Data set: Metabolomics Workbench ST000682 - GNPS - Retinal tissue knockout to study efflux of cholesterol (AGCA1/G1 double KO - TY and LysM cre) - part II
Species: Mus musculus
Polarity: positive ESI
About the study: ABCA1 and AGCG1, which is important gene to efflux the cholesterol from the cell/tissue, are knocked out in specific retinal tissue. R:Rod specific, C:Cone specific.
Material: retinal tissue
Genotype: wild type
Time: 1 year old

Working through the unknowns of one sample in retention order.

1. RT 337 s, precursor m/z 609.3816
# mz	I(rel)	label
59.064	5
327.080	10
383.142	20	C22H24O4P+
439.205	63	C26H32O4P+
495.264	50	C30H40O4P+
551.329	100	C34H48O4P+ (loss of C2H6N2)
568.355	8	C34H51NO4P+ (loss of C2H3N)
609.383	20	precursor
Annotation: Best ion formula, uncertain: C36H54N2O4P+. Another ion of the same compound would help confirm this. Estimated probability 0.87.

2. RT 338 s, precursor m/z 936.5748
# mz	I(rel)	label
385.276	5	C25H37O3+
695.506	100	C47H67O4+
751.568	64
878.570	18	C52H81NO8P+ (loss of C2H2O2)
936.579	69	precursor
Annotation: Likely the lipid PS 48:12 (C54H82NO10P, [M+H]+). A better scan would help confirm this. Estimated probability 0.78.

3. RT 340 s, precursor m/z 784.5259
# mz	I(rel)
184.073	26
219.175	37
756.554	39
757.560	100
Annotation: Best ion formula, uncertain: C48H70N3O6+. Another ion of the same compound would help confirm this. Much of the strong signal is not assigned to this ion.
